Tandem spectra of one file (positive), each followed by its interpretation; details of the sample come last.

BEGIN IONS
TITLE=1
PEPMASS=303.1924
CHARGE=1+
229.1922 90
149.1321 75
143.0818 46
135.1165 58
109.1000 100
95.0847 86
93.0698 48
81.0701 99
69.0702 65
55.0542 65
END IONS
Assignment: Losses from the precursor: C2H2O3 to 229.1922. By mass alone: 149.1321 C11H17+, 135.1165 C10H15+, 93.0698 C7H9+, 81.0701 C6H9+, 69.0702 C5H9+, 55.0542 C4H7+. Tentative formulas, best first: C14H27N2O5+ 0.17.

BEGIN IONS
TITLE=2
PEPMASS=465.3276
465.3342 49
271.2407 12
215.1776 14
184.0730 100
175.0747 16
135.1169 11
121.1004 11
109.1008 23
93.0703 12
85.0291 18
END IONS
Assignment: By mass alone: 135.1169 C10H15+, 109.1008 C8H13+, 93.0703 C7H9+, 85.0291 C4H5O2+.

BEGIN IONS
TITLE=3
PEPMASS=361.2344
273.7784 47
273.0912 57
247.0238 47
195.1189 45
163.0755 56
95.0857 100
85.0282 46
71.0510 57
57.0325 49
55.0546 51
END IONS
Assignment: By mass alone: 95.0857 C7H11+, 85.0282 C4H5O2+, 57.0325 C3H5O+, 55.0546 C4H7+.

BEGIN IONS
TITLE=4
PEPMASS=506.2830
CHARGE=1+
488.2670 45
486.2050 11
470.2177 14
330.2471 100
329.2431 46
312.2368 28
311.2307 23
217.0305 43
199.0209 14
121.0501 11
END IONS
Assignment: Unassigned.

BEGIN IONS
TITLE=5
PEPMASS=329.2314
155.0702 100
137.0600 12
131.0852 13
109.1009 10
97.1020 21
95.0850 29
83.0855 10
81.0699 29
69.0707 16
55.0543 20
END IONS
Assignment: Tentative composition C18H33O5+. The call may need more than this one scan.

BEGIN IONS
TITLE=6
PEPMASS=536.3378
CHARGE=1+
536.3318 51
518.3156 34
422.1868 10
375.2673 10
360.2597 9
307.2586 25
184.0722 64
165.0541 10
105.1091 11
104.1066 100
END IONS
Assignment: By mass alone: 104.1066 C5H14NO+. Possible markers: 104.1066 (choline).

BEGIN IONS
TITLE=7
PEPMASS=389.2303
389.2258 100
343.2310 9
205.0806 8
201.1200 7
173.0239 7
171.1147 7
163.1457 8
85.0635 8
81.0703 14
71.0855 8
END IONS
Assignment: By mass alone: 81.0703 C6H9+, 71.0855 C5H11+.

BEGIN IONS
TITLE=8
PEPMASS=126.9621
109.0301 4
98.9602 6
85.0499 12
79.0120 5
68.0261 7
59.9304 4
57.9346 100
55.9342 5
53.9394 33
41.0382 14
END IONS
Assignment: Likely inorganic or metal-containing ion.

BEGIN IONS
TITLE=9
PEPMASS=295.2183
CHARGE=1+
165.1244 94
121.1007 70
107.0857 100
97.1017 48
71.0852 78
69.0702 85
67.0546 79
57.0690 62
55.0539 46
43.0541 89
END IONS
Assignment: By mass alone: 121.1007 C9H13+, 107.0857 C8H11+, 97.1017 C7H13+, 71.0852 C5H11+, 69.0702 C5H9+, 67.0546 C5H7+, 57.0690 C4H9+, 43.0541 C3H7+.

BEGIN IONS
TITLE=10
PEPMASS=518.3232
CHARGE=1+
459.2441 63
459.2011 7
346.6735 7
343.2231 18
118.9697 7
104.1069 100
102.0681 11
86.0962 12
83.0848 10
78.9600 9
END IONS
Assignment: Main product ions: 459.2441 C21H41NaO7P+, 343.2231 C15H36O6P+, 104.1069 C5H14NO+, 86.0962 C5H12N+, 83.0848 C6H11+. Likely the lipid LPC 16:0 (C24H50NO7P, [M+Na]+).

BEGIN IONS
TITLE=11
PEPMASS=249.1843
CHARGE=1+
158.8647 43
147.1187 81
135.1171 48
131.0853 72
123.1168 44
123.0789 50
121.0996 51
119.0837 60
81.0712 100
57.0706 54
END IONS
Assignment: Peaks explained: 135.1171 C10H15+, 131.0853 C10H11+, 123.1168 C9H15+, 57.0706 C4H9+. Ion formula C16H25O2+; adduct and structure open. Much of the strong signal is not assigned to this ion.

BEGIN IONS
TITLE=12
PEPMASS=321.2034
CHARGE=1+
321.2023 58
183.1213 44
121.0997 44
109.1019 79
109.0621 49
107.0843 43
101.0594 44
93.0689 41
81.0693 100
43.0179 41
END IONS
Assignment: By mass alone: 109.1019 C8H13+, 81.0693 C6H9+, 43.0179 C2H3O+.

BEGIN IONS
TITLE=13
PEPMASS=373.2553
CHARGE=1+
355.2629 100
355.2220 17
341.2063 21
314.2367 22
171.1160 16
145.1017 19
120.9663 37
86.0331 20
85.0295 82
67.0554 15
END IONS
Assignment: By mass alone: 145.1017 C11H13+, 85.0295 C4H5O2+.

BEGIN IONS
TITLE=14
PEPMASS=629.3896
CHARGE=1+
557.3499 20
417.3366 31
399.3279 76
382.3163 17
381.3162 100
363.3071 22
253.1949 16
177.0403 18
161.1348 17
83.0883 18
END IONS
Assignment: Fragments: 417.3366 C27H45O3+, 399.3279 C27H43O2+. Tentative composition C33H57O11+.

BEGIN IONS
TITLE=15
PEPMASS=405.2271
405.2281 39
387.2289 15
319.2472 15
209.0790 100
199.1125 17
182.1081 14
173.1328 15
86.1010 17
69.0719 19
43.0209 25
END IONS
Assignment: Tentative composition C23H33O6+.

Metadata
Species: Homo sapiens
Instrument: 6545 Q-TOF LC/MS
Dataset: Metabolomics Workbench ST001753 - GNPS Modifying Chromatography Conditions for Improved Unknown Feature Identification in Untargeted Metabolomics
